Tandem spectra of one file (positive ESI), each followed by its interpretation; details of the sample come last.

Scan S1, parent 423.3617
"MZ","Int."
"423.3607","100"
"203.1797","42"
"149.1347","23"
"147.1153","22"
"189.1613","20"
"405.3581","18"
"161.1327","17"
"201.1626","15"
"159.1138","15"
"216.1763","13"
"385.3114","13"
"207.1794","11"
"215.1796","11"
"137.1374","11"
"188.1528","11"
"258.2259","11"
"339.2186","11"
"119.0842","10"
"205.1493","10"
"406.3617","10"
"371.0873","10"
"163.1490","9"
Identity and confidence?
Ion formula probably C30H47O+. Eluted at 499 s.

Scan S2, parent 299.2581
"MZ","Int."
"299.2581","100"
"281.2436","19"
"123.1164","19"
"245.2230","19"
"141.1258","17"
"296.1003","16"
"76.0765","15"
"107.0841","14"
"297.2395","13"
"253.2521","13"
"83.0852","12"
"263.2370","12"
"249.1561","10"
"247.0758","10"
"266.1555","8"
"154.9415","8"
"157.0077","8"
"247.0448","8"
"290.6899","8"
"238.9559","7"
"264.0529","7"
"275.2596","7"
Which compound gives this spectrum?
Composition C18H35O3+; not identified further. Eluted at 505 s.

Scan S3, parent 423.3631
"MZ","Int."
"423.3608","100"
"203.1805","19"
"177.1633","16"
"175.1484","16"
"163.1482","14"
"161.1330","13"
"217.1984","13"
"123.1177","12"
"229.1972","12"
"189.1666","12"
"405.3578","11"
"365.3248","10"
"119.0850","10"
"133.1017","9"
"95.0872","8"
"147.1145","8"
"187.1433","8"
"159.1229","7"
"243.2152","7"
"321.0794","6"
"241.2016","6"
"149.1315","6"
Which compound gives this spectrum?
Ion formula probably C30H47O+. Eluted at 497 s.

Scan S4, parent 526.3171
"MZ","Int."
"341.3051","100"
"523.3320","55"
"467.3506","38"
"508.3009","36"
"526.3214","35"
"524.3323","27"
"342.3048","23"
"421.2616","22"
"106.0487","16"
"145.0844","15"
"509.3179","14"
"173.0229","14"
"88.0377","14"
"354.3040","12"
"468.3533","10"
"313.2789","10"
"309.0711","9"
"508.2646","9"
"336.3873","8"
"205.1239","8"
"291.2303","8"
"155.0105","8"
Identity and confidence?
Probably LPS 18:0, C24H48NO9P, as [M+H]+. Confidence 0.75. Eluted at 485 s.
Annotated peaks: m/z 508.3009 C24H47NO8P+ (H2O lost); m/z 421.2616 C24H37O6+; m/z 341.3051 C21H41O3+; m/z 205.1239 C13H17O2+; m/z 155.0105 C3H8O5P+; m/z 106.0487 C3H8NO3+

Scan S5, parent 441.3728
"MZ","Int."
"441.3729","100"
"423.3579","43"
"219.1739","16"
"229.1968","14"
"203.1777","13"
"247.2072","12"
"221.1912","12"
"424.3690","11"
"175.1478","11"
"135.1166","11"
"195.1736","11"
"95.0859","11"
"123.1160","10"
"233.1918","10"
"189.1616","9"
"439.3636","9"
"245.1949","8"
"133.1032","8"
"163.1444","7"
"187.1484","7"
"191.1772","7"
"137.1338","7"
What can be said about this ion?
Composition C30H49O2+; not identified further. Eluted at 485 s.

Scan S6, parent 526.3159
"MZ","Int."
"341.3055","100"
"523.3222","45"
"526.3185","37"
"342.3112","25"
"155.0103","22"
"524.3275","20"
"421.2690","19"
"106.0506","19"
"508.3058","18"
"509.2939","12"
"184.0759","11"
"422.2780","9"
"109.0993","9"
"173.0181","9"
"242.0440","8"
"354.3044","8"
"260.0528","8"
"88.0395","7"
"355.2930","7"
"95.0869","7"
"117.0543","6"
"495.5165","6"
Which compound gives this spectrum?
Tentatively the lipid LPS 18:0 (C24H48NO9P, [M+H]+). Confidence 0.50. Eluted at 484 s.
Annotated peaks: m/z 526.3185 C24H49NO9P+ (precursor); m/z 508.3058 C24H47NO8P+ (H2O lost); m/z 421.2690 C21H42O6P+; m/z 341.3055 C21H41O3+; m/z 260.0528 C6H15NO8P+; m/z 184.0759 C12H10NO+; m/z 155.0103 C3H8O5P+; m/z 117.0543 C5H9O3+; m/z 106.0506 C3H8NO3+; m/z 95.0869 C7H11+; m/z 88.0395 C3H6NO2+

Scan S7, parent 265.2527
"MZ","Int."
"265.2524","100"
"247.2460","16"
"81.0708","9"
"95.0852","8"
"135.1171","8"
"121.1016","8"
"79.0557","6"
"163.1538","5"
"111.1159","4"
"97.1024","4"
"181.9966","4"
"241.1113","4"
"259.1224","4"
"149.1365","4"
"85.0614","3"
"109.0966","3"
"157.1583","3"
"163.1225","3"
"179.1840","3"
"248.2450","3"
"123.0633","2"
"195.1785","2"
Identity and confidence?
Composition C18H33O+; not identified further. Eluted at 489 s.

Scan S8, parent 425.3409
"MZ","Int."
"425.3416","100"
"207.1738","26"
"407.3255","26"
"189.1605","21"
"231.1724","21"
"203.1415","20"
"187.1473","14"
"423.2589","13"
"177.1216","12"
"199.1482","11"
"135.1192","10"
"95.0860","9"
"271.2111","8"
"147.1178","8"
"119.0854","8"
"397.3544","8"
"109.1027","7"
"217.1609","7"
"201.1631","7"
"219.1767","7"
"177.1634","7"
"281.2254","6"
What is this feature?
Composition C29H45O2+; not identified further. Eluted at 481 s.

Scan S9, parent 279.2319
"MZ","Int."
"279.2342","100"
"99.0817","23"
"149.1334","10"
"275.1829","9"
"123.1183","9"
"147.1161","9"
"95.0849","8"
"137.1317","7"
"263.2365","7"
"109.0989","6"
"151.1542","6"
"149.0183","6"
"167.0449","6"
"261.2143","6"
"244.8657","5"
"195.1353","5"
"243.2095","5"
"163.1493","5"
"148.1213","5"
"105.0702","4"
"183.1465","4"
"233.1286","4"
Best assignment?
Composition C18H31O2+; not identified further. Eluted at 479 s.

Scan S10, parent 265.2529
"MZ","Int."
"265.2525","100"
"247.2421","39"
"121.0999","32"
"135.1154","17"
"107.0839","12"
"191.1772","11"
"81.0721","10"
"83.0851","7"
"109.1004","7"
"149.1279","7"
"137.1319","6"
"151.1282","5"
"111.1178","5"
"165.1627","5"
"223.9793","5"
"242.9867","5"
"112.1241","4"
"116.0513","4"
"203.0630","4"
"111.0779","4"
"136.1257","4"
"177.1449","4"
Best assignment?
Composition C18H33O+; not identified further. Eluted at 490 s.

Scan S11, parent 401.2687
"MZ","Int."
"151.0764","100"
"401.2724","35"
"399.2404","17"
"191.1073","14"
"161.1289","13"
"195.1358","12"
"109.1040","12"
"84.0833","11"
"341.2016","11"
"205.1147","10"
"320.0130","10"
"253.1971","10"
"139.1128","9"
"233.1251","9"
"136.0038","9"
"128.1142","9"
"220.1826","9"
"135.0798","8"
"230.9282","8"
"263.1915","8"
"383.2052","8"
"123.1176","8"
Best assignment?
Ion formula probably C25H37O4+. Confidence 0.84. Eluted at 481 s.
Ranked candidates for C25H36O4 [M+H]+: 11'-carboxy-gamma-tocotrienol, CC(=CCCC1(C)CCc2cc(O)c(C)c(C)c2O1)CCC=C(C)CCC(=O)O: 0.14; CCOC(=O)C(=CCCC(C)=CCc1cc(OC)ccc1OC)CCC=C(C)C: 0.07; other: 0.79
Annotated peaks: m/z 401.2724 C25H37O4+ (precursor); m/z 253.1971 C19H25+; m/z 191.1073 C12H15O2+; m/z 151.0764 C9H11O2+; m/z 139.1128 C9H15O+; m/z 135.0798 C9H11O+; m/z 123.1176 C9H15+

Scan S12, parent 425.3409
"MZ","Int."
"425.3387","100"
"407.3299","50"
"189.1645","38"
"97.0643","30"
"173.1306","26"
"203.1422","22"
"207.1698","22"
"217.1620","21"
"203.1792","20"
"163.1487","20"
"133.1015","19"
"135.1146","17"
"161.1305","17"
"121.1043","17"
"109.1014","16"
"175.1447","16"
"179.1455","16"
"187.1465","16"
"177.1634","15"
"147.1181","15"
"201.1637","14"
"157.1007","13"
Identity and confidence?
Ion C29H45O2+, likely [M+H]+ of C29H44O2; structure open. Confidence 0.72. Eluted at 479 s.
Annotated peaks: m/z 425.3387 C29H45O2+ (precursor); m/z 407.3299 C29H43O+ (H2O lost); m/z 203.1792 C15H23+; m/z 203.1422 C14H19O+; m/z 201.1637 C15H21+; m/z 189.1645 C14H21+; m/z 177.1634 C13H21+; m/z 163.1487 C12H19+; m/z 157.1007 C12H13+; m/z 147.1181 C11H15+; m/z 133.1015 C10H13+; m/z 109.1014 C8H13+; m/z 97.0643 C6H9O+

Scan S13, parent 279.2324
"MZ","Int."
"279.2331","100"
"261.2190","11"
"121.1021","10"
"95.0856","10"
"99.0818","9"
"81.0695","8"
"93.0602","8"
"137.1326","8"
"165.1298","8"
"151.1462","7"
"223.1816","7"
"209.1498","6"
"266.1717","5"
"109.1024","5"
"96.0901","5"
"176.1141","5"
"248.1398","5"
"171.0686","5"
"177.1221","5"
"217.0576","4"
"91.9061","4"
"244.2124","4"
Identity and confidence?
Composition C18H31O2+; not identified further. Eluted at 478 s.

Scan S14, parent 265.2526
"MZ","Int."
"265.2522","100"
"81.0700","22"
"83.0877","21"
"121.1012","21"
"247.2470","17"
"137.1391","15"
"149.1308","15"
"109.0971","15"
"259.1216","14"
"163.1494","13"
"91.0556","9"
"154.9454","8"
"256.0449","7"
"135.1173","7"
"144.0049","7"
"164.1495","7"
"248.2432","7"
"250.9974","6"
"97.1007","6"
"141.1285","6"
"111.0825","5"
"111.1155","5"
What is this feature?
Composition C18H33O+; not identified further. Eluted at 492 s.

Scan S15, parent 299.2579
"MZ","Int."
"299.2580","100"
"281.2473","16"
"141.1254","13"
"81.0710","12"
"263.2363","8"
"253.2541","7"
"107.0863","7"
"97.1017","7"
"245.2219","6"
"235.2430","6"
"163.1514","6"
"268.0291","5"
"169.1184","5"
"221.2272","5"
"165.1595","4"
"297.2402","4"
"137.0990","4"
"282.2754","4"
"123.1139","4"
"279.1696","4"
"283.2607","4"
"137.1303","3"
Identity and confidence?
Composition C18H35O3+; not identified further. Eluted at 506 s.

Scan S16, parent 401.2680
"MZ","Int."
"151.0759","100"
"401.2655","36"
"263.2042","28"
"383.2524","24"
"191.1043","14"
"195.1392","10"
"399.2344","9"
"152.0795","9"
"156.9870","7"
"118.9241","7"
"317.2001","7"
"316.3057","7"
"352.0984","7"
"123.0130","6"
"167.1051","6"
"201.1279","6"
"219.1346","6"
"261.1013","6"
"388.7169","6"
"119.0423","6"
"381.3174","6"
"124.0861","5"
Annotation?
Ion formula probably C25H37O4+. Confidence 0.80. Eluted at 482 s.
Ranked candidates for C25H36O4 [M+H]+: 11'-carboxy-gamma-tocotrienol, CC(=CCCC1(C)CCc2cc(O)c(C)c(C)c2O1)CCC=C(C)CCC(=O)O: 0.19; CCOC(=O)C(=CCCC(C)=CCc1cc(OC)ccc1OC)CCC=C(C)C: 0.08; other: 0.73
Annotated peaks: m/z 401.2655 C25H37O4+ (precursor); m/z 201.1279 C14H17O+; m/z 195.1392 C12H19O2+; m/z 151.0759 C9H11O2+

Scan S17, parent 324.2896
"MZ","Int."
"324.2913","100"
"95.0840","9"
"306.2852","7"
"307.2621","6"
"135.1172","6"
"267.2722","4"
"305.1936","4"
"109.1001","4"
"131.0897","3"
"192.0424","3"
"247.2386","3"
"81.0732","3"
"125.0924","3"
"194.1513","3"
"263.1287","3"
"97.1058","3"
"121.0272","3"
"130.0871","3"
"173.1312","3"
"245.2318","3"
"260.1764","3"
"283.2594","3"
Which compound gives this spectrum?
Composition C20H38NO2+; not identified further. Eluted at 495 s.

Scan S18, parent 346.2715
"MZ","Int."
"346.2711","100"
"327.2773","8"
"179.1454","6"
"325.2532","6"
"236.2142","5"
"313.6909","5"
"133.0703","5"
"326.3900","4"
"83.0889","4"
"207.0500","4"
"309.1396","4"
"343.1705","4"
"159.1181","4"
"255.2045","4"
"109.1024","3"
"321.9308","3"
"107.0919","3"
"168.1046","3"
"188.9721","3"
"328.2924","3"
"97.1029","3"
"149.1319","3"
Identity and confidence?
Composition C20H37NNaO2+; not identified further. Another ion of the same compound would help confirm this. Eluted at 495 s.

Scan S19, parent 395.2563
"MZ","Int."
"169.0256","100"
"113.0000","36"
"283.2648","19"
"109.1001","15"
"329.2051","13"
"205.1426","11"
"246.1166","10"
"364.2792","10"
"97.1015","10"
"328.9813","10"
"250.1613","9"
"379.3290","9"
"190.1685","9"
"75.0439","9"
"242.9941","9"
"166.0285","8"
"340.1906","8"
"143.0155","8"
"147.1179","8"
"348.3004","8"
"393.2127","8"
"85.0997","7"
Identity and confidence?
Small ions: 147.1179 C11H15+, 97.1015 C7H13+, 75.0439 C3H7O2+. Ranked ion formulas (unconfirmed): C19H40O6P+ 0.31. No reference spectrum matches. Eluted at 503 s.

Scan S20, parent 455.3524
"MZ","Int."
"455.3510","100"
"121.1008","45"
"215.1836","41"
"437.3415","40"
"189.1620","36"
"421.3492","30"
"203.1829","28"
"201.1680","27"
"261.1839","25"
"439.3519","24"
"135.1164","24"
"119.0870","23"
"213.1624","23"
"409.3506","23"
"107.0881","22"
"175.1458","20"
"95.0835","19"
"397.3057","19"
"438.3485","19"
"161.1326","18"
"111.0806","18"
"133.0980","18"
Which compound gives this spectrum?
Composition C30H47O3+; not identified further. Eluted at 484 s.

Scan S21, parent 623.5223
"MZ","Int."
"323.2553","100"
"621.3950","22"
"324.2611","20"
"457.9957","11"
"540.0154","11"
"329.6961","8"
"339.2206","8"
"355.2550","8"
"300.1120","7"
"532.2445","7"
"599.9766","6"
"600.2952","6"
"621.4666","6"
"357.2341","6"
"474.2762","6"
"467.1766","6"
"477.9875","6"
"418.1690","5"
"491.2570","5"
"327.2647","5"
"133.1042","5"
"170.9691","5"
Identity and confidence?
Composition C36H72NaO6+; not identified further. A better scan would help confirm this. Confidence 0.95. Eluted at 493 s.
Annotated peaks: m/z 323.2553 C18H36NaO3+

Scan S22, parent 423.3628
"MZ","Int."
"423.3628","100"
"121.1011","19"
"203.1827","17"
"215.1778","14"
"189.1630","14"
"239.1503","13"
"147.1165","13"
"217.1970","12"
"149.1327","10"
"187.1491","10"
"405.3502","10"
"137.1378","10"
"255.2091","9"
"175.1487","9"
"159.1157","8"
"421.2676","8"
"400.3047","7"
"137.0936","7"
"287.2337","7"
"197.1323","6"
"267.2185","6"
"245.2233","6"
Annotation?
Composition C30H47O+; not identified further. Eluted at 496 s.

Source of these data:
Organism or sample type: Mus musculus
Acquired on: Bruker impact HD (Q-TOF)
Preparation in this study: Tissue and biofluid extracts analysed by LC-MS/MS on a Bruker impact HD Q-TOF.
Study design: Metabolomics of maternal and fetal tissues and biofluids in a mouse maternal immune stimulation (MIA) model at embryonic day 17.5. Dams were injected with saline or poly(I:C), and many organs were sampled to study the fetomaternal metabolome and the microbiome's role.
Treatment: poly(I:C) (maternal immune stimulation)
Time: embryonic day 17.5
Study: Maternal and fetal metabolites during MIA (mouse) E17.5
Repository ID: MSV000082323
